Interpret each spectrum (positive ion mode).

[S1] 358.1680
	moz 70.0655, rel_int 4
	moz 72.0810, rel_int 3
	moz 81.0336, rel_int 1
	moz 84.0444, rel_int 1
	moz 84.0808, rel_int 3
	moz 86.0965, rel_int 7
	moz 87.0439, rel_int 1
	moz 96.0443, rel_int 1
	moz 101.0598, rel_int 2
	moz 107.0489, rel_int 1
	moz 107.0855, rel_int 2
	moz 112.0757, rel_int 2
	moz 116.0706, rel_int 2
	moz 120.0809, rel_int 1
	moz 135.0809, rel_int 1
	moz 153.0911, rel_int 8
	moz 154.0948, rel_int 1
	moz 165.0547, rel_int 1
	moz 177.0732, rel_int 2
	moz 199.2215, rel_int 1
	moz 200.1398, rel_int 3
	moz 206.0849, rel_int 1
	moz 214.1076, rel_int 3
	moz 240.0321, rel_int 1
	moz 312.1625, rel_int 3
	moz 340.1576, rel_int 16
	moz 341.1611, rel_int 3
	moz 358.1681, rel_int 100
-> Mass differences fit H2O to 340.1576, CH2O2 to 312.1625. Tentative formulas, best first: C17H28NO5S+ (score 0.88, explains 90%). Assuming C17H28NO5S+: peaks explained: 340.1576 C17H26NO4S+, 312.1625 C16H26NO3S+, 214.1076 C10H16NO4+, 206.0849 C8H16NO3S+, 177.0732 C11H13S+, 165.0547 C9H9O3+, 153.0911 C9H13O2+, 135.0809 C9H11O+, 120.0809 C8H10N+, 116.0706 C5H10NO2+, 112.0757 C6H10NO+, 107.0855 C8H11+, 107.0489 C7H7O+, 101.0598 C5H9O2+, 96.0443 C5H6NO+, 87.0439 C4H7O2+, 86.0965 C5H12N+, 84.0808 C5H10N+, 84.0444 C4H6NO+, 81.0336 C5H5O+, 72.0810 C4H10N+, 70.0655 C4H8N+. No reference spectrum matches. Retention time: 147 s.

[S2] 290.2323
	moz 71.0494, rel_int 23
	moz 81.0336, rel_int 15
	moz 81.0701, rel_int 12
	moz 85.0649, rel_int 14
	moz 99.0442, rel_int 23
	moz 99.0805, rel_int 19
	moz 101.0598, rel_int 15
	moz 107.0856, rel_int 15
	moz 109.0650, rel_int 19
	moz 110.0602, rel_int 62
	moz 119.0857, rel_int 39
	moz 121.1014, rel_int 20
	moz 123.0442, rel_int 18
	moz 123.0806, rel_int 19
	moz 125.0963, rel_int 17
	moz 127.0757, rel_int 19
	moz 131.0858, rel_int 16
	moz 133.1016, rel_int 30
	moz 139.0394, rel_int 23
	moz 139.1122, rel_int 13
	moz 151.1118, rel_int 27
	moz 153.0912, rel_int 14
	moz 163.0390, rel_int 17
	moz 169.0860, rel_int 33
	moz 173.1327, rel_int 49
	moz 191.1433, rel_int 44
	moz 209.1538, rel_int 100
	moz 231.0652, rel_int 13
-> Tentative composition C15H32NO4+. Estimated probability 0.63. Retention time: 148 s.
Peaks: 209.1538 = C13H21O2+ loss of C2H11NO2; 191.1433 = C13H19O+ loss of C2H13NO3; 173.1327 = C13H17+ loss of C2H15NO4; 153.0912 = C9H13O2+ loss of C6H19NO2; 151.1118 = C10H15O+ loss of C5H17NO3; 139.1122 = C9H15O+ loss of C6H17NO3; 133.1016 = C10H13+ loss of C5H19NO4; 131.0858 = C10H11+ loss of C5H21NO4; 127.0757 = C7H11O2+ loss of C8H21NO2; 125.0963 = C8H13O+ loss of C7H19NO3; 123.0806 = C8H11O+ loss of C7H21NO3; 123.0442 = C7H7O2+ loss of C8H25NO2; 121.1014 = C9H13+ loss of C6H19NO4; 119.0857 = C9H11+ loss of C6H21NO4; 109.0650 = C7H9O+ loss of C8H23NO3; 107.0856 = C8H11+ loss of C7H21NO4; 101.0598 = C5H9O2+ loss of C10H23NO2; 99.0805 = C6H11O+ loss of C9H21NO3; 99.0442 = C5H7O2+ loss of C10H25NO2; 85.0649 = C5H9O+; 81.0701 = C6H9+; 81.0336 = C5H5O+; 71.0494 = C4H7O+

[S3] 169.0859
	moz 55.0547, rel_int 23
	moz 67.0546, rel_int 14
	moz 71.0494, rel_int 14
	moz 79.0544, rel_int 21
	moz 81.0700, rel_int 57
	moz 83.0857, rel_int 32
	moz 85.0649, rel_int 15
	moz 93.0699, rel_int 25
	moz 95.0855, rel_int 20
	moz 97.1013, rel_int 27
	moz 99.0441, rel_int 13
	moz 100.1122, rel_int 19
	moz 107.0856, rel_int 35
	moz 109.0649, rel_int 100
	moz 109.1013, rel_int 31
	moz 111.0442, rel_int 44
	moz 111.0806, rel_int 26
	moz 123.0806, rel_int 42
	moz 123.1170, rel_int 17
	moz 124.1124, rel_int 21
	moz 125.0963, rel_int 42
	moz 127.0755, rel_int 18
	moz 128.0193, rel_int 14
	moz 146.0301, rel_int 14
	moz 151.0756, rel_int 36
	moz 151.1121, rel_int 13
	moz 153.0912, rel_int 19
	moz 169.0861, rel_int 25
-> Ion C9H13O3+, likely [M+H]+ of C9H12O3; structure open. A better scan would help confirm this. Estimated probability 0.77. Retention time: 153 s.
Peaks: 169.0861 = C9H13O3+ precursor; 151.0756 = C9H11O2+ loss of H2O; 127.0755 = C7H11O2+ loss of C2H2O; 125.0963 = C8H13O+ loss of CO2; 123.0806 = C8H11O+ loss of CH2O2; 111.0806 = C7H11O+ loss of C2H2O2; 111.0442 = C6H7O2+ loss of C3H6O; 109.0649 = C7H9O+ loss of C2H4O2; 107.0856 = C8H11+ loss of CH2O3; 99.0441 = C5H7O2+ loss of C4H6O; 97.1013 = C7H13+ loss of C2O3; 95.0855 = C7H11+ loss of C2H2O3; 93.0699 = C7H9+ loss of C2H4O3; 85.0649 = C5H9O+ loss of C4H4O2; 83.0857 = C6H11+ loss of C3H2O3; 81.0700 = C6H9+ loss of C3H4O3; 79.0544 = C6H7+ loss of C3H6O3; 71.0494 = C4H7O+ loss of C5H6O2; 67.0546 = C5H7+ loss of C4H6O3; 55.0547 = C4H7+ loss of C5H6O3

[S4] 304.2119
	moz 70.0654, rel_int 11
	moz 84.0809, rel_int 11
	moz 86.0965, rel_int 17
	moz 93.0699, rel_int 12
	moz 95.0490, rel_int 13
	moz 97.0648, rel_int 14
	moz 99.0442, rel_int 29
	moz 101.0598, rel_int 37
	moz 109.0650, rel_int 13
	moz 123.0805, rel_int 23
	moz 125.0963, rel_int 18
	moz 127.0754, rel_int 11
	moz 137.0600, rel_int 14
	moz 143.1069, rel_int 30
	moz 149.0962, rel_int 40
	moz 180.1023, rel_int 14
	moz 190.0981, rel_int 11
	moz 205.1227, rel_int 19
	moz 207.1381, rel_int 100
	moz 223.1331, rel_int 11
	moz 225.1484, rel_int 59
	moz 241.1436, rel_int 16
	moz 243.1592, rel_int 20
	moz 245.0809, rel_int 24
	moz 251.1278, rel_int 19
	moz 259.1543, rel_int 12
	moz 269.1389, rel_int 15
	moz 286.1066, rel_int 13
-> Ion C15H30NO5+, likely [M+NH4]+ of C15H26O5; structure open. Estimated probability 0.77. Retention time: 152 s.
Peaks: 259.1543 = C13H23O5+ loss of C2H7N; 243.1592 = C13H23O4+ loss of C2H7NO; 241.1436 = C13H21O4+ loss of C2H9NO; 225.1484 = C13H21O3+ loss of C2H9NO2; 223.1331 = C13H19O3+ loss of C2H11NO2; 207.1381 = C13H19O2+ loss of C2H11NO3; 205.1227 = C13H17O2+ loss of C2H13NO3; 190.0981 = C12H14O2+•; 149.0962 = C10H13O+ loss of C5H17NO4; 143.1069 = C8H15O2+ loss of C7H15NO3; 137.0600 = C8H9O2+ loss of C7H21NO3; 127.0754 = C7H11O2+ loss of C8H19NO3; 125.0963 = C8H13O+ loss of C7H17NO4; 123.0805 = C8H11O+ loss of C7H19NO4; 109.0650 = C7H9O+ loss of C8H21NO4; 101.0598 = C5H9O2+; 99.0442 = C5H7O2+; 97.0648 = C6H9O+; 95.0490 = C6H7O+; 93.0699 = C7H9+

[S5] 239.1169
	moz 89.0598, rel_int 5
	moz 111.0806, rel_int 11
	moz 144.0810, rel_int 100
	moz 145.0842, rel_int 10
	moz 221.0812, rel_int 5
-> Small ions: 144.0810 C10H10N+, 111.0806 C7H11O+, 89.0598 C4H9O2+. Formula: undetermined. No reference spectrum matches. Retention time: 150 s.

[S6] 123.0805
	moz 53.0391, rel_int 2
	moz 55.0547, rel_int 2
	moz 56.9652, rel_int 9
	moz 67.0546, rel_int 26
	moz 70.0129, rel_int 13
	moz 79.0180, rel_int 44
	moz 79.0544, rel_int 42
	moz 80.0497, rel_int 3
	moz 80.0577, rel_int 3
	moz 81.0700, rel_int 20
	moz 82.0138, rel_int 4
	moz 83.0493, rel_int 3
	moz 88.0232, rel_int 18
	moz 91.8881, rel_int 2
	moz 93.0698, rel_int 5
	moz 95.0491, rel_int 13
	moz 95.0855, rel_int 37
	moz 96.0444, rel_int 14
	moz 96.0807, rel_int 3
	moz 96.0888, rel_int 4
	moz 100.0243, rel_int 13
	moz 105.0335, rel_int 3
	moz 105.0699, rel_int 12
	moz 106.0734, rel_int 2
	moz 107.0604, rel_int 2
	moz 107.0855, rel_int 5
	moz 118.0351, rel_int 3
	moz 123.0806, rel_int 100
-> Ion C8H11O+, likely [M+H]+ of C8H10O; structure open. Estimated probability 0.86. Retention time: 145 s.
Peaks: 123.0806 = C8H11O+ precursor; 105.0699 = C8H9+ loss of H2O; 95.0855 = C7H11+ loss of CO; 95.0491 = C6H7O+ loss of C2H4; 93.0698 = C7H9+ loss of CH2O; 83.0493 = C5H7O+ loss of C3H4; 81.0700 = C6H9+ loss of C2H2O; 79.0544 = C6H7+ loss of C2H4O; 79.0180 = C5H3O+ loss of C3H8; 67.0546 = C5H7+ loss of C3H4O; 55.0547 = C4H7+ loss of C4H4O; 53.0391 = C4H5+ loss of C4H6O

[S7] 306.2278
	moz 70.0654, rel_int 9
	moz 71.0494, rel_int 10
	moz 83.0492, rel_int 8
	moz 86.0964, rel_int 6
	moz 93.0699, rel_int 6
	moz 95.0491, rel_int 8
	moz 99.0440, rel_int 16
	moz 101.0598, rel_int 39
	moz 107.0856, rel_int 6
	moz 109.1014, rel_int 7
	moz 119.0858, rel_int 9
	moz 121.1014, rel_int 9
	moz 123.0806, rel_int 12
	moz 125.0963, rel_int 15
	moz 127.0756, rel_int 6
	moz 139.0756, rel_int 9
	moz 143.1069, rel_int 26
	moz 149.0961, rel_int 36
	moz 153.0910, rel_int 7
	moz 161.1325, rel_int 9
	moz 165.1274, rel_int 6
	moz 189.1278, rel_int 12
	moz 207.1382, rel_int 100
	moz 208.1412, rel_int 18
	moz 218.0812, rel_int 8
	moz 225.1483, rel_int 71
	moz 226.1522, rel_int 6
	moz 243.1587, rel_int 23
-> Ion C15H32NO5+, likely [M+NH4]+ of C15H28O5; structure open. Estimated probability 0.86. Retention time: 150 s.
Peaks: 243.1587 = C13H23O4+ loss of C2H9NO; 225.1483 = C13H21O3+ loss of C2H11NO2; 207.1382 = C13H19O2+ loss of C2H13NO3; 189.1278 = C13H17O+ loss of C2H15NO4; 165.1274 = C11H17O+ loss of C4H15NO4; 161.1325 = C12H17+ loss of C3H15NO5; 153.0910 = C9H13O2+ loss of C6H19NO3; 149.0961 = C10H13O+ loss of C5H19NO4; 143.1069 = C8H15O2+ loss of C7H17NO3; 139.0756 = C8H11O2+ loss of C7H21NO3; 127.0756 = C7H11O2+ loss of C8H21NO3; 125.0963 = C8H13O+ loss of C7H19NO4; 123.0806 = C8H11O+ loss of C7H21NO4; 121.1014 = C9H13+ loss of C6H19NO5; 119.0858 = C9H11+ loss of C6H21NO5; 109.1014 = C8H13+ loss of C7H19NO5; 107.0856 = C8H11+ loss of C7H21NO5; 101.0598 = C5H9O2+; 99.0440 = C5H7O2+; 95.0491 = C6H7O+; 93.0699 = C7H9+; 83.0492 = C5H7O+; 71.0494 = C4H7O+

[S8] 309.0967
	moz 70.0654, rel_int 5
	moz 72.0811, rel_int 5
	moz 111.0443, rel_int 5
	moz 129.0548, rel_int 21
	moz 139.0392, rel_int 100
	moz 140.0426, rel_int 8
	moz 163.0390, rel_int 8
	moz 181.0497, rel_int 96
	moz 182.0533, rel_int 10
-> Tentative composition C15H17O7+. Estimated probability 0.88. Retention time: 147 s.
Peaks: 181.0497 = C9H9O4+ loss of C6H8O3; 163.0390 = C9H7O3+ loss of C6H10O4; 139.0392 = C7H7O3+ loss of C8H10O4; 129.0548 = C6H9O3+ loss of C9H8O4; 111.0443 = C6H7O2+ loss of C9H10O5

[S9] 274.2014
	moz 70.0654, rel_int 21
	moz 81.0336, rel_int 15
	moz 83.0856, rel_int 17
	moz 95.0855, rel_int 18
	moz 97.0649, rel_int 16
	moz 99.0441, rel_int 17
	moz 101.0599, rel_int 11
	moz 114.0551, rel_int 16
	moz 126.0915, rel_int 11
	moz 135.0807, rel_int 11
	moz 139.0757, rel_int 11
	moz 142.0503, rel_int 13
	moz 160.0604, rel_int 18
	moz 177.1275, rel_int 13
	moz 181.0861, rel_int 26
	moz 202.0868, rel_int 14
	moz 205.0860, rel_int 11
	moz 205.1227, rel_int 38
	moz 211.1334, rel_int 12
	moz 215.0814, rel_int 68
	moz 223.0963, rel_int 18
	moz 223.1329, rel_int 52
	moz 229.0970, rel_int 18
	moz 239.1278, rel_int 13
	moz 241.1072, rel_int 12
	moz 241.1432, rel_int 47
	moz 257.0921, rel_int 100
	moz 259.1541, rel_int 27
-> Composition C14H28NO4+; not identified further. A better scan would help confirm this. Much of the strong signal is not assigned to this ion. Retention time: 150 s.

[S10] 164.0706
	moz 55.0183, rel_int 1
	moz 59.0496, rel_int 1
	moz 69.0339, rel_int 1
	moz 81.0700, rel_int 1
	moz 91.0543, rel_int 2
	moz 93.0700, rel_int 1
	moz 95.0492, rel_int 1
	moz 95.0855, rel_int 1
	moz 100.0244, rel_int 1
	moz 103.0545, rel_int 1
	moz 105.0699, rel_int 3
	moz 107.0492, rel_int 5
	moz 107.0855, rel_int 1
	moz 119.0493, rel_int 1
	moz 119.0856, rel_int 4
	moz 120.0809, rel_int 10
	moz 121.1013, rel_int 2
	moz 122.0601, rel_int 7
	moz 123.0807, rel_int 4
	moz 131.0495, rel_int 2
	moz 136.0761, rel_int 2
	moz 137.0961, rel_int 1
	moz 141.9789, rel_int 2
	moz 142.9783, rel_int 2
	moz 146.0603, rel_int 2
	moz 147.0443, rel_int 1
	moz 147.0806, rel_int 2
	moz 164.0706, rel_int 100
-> Tentative composition C9H10NO2+. Estimated probability 0.82. Retention time: 152 s.
Peaks: 164.0706 = C9H10NO2+ precursor; 147.0443 = C9H7O2+ loss of NH3; 146.0603 = C9H8NO+ loss of H2O; 136.0761 = C8H10NO+ loss of CO; 122.0601 = C7H8NO+ loss of C2H2O; 120.0809 = C8H10N+ loss of CO2; 119.0493 = C8H7O+ loss of CH3NO; 107.0492 = C7H7O+ loss of C2H3NO; 105.0699 = C8H9+ loss of CHNO2; 103.0545 = C8H7+ loss of CH3NO2; 95.0492 = C6H7O+ loss of C3H3NO; 93.0700 = C7H9+ loss of C2HNO2; 91.0543 = C7H7+ loss of C2H3NO2; 81.0700 = C6H9+ loss of C3HNO2; 69.0339 = C4H5O+ loss of C5H5NO; 59.0496 = C3H7O+ loss of C6H3NO; 55.0183 = C3H3O+ loss of C6H7NO

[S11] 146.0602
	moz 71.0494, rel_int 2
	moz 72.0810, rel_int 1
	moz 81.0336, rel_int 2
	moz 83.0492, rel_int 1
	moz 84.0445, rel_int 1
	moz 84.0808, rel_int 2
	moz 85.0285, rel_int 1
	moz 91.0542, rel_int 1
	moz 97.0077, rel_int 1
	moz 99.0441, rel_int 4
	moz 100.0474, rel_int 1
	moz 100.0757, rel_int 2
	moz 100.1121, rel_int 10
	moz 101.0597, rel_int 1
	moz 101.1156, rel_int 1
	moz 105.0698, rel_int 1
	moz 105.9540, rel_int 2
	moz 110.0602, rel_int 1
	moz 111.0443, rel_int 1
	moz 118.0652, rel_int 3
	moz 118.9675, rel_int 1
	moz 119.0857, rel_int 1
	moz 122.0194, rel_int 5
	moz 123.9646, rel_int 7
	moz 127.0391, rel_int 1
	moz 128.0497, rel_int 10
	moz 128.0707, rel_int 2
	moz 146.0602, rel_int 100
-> Tentative composition C9H8NO+. Retention time: 146 s.

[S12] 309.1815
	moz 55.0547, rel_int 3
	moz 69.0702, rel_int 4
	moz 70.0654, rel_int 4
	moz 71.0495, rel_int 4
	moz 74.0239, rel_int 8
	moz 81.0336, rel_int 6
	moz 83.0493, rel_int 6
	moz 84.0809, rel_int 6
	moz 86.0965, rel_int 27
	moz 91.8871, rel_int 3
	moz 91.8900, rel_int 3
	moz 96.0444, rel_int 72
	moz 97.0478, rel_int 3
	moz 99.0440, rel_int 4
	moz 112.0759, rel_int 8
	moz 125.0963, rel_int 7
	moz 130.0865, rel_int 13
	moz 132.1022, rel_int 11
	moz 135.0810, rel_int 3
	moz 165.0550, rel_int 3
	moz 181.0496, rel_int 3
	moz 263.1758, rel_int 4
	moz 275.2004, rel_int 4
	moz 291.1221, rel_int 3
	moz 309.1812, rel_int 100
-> Tentative composition C16H25N2O4+. A better scan would help confirm this. Estimated probability 0.63. Retention time: 153 s.
Peaks: 309.1812 = C16H25N2O4+ precursor; 263.1758 = C15H23N2O2+ loss of CH2O2; 181.0496 = C9H9O4+ loss of C7H16N2; 165.0550 = C9H9O3+ loss of C7H16N2O; 135.0810 = C9H11O+ loss of C7H14N2O3; 132.1022 = C6H14NO2+ loss of C10H11NO2; 130.0865 = C6H12NO2+ loss of C10H13NO2; 125.0963 = C8H13O+ loss of C8H12N2O3; 112.0759 = C6H10NO+ loss of C10H15NO3; 99.0440 = C5H7O2+; 96.0444 = C5H6NO+; 86.0965 = C5H12N+; 84.0809 = C5H10N+; 83.0493 = C5H7O+; 81.0336 = C5H5O+; 74.0239 = C2H4NO2+; 71.0495 = C4H7O+; 70.0654 = C4H8N+; 69.0702 = C5H9+; 55.0547 = C4H7+

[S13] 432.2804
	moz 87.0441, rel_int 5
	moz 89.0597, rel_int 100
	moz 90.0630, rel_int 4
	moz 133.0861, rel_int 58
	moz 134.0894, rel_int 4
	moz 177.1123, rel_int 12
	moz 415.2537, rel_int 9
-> Likely Nonaethylene glycol, OCCOCCOCCOCCOCCOCCOCCOCCOCCO (C18H38O10, [M+NH4]+). Likely class: Organooxygen compounds. Estimated probability 0.88. Retention time: 150 s.
Peaks: 415.2537 = C18H39O10+ loss of NH3; 177.1123 = C8H17O4+ (piece *CCOCCOCCOCCO); 133.0861 = C6H13O3+ (piece *CCOCCOCCO); 89.0597 = C4H9O2+ (piece *CCOCCO); 87.0441 = C4H7O2+
Possible structures for C18H38O10 [M+NH4]+ (probability): Nonaethylene glycol, OCCOCCOCCOCCOCCOCCOCCOCCOCCO: 88%; none of these: 12%

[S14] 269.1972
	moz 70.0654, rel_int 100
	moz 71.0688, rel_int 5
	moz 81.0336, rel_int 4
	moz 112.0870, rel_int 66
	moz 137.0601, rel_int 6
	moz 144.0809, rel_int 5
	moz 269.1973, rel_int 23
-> Tentative composition C13H25N4O2+. Estimated probability 0.71. Retention time: 148 s.
Peaks: 269.1973 = C13H25N4O2+ precursor; 144.0809 = C10H10N+ loss of C3H15N3O2; 137.0601 = C8H9O2+ loss of C5H16N4; 112.0870 = C5H10N3+ loss of C8H15NO2; 81.0336 = C5H5O+ loss of C8H20N4O; 70.0654 = C4H8N+ loss of C9H17N3O2

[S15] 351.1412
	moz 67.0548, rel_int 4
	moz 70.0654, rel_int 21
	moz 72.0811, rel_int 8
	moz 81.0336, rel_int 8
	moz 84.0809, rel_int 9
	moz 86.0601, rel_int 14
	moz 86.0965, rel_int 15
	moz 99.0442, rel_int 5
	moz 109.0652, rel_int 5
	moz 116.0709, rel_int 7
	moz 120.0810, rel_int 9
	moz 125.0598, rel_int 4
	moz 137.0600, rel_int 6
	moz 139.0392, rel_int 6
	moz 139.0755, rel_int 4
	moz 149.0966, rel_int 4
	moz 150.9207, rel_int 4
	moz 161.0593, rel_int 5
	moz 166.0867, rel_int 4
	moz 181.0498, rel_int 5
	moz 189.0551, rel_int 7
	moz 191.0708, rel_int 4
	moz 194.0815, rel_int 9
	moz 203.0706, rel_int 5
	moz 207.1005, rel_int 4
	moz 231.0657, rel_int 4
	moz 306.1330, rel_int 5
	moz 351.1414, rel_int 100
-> Small ions: 149.0966 C10H13O+, 139.0392 C7H7O3+, 137.0600 C8H9O2+, 125.0598 C7H9O2+, 120.0810 C8H10N+, 116.0709 C5H10NO2+, 109.0652 C7H9O+, 99.0442 C5H7O2+, 86.0965 C5H12N+, 86.0601 C4H8NO+, 84.0809 C5H10N+, 81.0336 C5H5O+, 72.0811 C4H10N+, 70.0654 C4H8N+, 67.0548 C5H7+. Possible markers: 120.0810 (phenylalanine immonium), 86.0965 (leucine or isoleucine immonium), 84.0809 (lysine or pipecolate immonium). Formula: undetermined. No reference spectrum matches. Retention time: 151 s.

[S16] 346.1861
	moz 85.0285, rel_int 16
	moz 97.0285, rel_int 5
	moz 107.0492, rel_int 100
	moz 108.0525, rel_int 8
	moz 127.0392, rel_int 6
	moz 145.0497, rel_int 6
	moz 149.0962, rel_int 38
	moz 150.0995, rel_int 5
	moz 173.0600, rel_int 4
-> Tentatively Rhododendrin, CC(CCc1ccc(O)cc1)OC1OC(CO)C(O)C(O)C1O or a related isomer (C16H24O7, [M+NH4]+). Likely class: Fatty Acyls. Estimated probability 0.70. Retention time: 151 s.
Peaks: 173.0600 = C11H9O2+ loss of C5H19NO5; 149.0962 = C10H13O+ loss of C6H15NO6; 145.0497 = C6H9O4+; 127.0392 = C6H7O3+; 107.0492 = C7H7O+; 97.0285 = C5H5O2+; 85.0285 = C4H5O2+
Possible structures for C16H24O7 [M+NH4]+ (probability): Rhododendrin, CC(CCc1ccc(O)cc1)OC1OC(CO)C(O)C(O)C1O: 70%; CC(O)CCc1ccc(OC2OC(CO)C(O)C(O)C2O)cc1: 6%; none of these: 24%

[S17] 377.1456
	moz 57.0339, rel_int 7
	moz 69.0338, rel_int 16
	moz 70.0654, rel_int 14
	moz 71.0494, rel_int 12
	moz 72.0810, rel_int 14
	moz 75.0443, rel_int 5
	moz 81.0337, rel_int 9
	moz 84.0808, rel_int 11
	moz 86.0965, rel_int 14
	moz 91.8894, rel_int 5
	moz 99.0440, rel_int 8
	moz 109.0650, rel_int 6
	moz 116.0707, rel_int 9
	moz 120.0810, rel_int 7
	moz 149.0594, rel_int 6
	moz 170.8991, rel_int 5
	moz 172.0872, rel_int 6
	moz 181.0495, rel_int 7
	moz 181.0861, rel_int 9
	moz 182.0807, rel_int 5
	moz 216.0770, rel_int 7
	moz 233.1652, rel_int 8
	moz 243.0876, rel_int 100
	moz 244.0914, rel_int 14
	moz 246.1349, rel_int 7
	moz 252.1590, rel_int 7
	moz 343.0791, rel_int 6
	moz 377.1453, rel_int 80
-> [M+H]+ of C17H20N4O6; best candidate, uncertain: Riboflavin, Cc1cc2nc3c(=O)[nH]c(=O)nc-3n(CC(O)C(O)C(O)CO)c2cc1C. Estimated probability 0.62. Retention time: 147 s.
Peaks: 377.1453 = C17H21N4O6+ precursor; 233.1652 = C14H21N2O+ loss of C3N2O5; 216.0770 = C11H10N3O2+ loss of C6H11NO4; 182.0807 = C9H12NO3+ loss of C8H9N3O3; 181.0861 = C10H13O3+ loss of C7H8N4O3; 181.0495 = C9H9O4+ loss of C8H12N4O2; 172.0872 = C10H10N3+; 149.0594 = C9H9O2+; 120.0810 = C8H10N+; 116.0707 = C5H10NO2+; 109.0650 = C7H9O+; 99.0440 = C5H7O2+; 86.0965 = C5H12N+; 84.0808 = C5H10N+; 81.0337 = C5H5O+; 75.0443 = C3H7O2+; 72.0810 = C4H10N+; 71.0494 = C4H7O+; 70.0654 = C4H8N+; 69.0338 = C4H5O+; 57.0339 = C3H5O+
Possible structures for C17H20N4O6 [M+H]+ (probability): Riboflavin, Cc1cc2nc3c(=O)[nH]c(=O)nc-3n(CC(O)C(O)C(O)CO)c2cc1C: 62%; Cc1cccc2c1nc1c(=O)n(C)c(=O)nc-1n2CC(O)C(O)C(O)CO: 9%; Cc1cc2nc(-c3nnco3)c(=O)n(CC(O)C(O)C(O)CO)c2cc1C: 8%; Cc1cc2nc3[nH]c(=O)n(CC(O)C(O)C(O)CO)c(=O)c3nc2cc1C: 6%; none of these: 15%

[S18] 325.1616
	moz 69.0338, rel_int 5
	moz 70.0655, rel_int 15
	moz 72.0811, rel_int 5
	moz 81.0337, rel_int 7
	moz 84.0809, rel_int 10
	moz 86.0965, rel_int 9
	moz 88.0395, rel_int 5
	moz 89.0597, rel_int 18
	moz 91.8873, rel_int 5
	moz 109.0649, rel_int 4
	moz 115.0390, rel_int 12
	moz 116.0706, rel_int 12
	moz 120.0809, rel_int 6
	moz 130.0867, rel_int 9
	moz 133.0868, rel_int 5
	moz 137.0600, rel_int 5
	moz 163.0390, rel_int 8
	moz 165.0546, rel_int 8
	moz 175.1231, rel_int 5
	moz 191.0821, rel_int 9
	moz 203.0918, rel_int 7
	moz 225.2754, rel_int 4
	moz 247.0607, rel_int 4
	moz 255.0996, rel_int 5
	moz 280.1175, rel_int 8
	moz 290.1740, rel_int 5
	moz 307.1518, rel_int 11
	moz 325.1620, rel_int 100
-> Mass differences fit H2O to 307.1518. Small ions: 130.0867 C6H12NO2+, 120.0809 C8H10N+, 116.0706 C5H10NO2+, 115.0390 C5H7O3+, 109.0649 C7H9O+, 89.0597 C4H9O2+, 88.0395 C3H6NO2+, 86.0965 C5H12N+, 84.0809 C5H10N+, 81.0337 C5H5O+, 72.0811 C4H10N+, 70.0655 C4H8N+, 69.0338 C4H5O+. Possible markers: 120.0809 (phenylalanine immonium), 89.0597 (polyethylene glycol unit), 86.0965 (leucine or isoleucine immonium). Tentative formulas, best first: C12H25N2O8+ (score 0.09, explains 82%). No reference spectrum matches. Retention time: 145 s.

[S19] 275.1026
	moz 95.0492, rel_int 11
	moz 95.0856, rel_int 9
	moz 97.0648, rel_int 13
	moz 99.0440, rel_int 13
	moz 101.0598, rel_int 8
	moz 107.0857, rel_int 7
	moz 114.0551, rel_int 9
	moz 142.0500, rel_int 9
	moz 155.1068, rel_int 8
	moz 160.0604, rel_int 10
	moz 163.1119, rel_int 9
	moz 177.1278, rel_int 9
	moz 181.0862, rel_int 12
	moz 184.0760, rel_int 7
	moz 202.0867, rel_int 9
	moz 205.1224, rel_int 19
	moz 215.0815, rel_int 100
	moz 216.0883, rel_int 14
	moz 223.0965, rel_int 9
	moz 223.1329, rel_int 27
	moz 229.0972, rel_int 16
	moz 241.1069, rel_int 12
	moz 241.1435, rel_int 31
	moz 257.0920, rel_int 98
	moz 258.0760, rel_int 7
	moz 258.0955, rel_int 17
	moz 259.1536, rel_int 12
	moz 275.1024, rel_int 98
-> Ion C14H15N2O4+, likely [M+H]+ of C14H14N2O4; structure open. Estimated probability 0.84. Retention time: 147 s.
Peaks: 275.1024 = C14H15N2O4+ precursor; 258.0760 = C14H12NO4+ loss of NH3; 257.0920 = C14H13N2O3+ loss of H2O; 229.0972 = C13H13N2O2+ loss of CH2O2; 215.0815 = C12H11N2O2+ loss of C2H4O2; 202.0867 = C12H12NO2+ loss of C2H3NO2; 184.0760 = C12H10NO+ loss of C2H5NO3; 181.0862 = C10H13O3+ loss of C4H2N2O; 163.1119 = C11H15O+ loss of C3N2O3; 160.0604 = C6H10NO4+ loss of C8H5N; 142.0500 = C6H8NO3+ loss of C8H7NO; 114.0551 = C5H8NO2+ loss of C9H7NO2; 107.0857 = C8H11+ loss of C6H4N2O4; 101.0598 = C5H9O2+ loss of C9H6N2O2; 99.0440 = C5H7O2+ loss of C9H8N2O2; 97.0648 = C6H9O+ loss of C8H6N2O3; 95.0856 = C7H11+ loss of C7H4N2O4; 95.0492 = C6H7O+ loss of C8H8N2O3

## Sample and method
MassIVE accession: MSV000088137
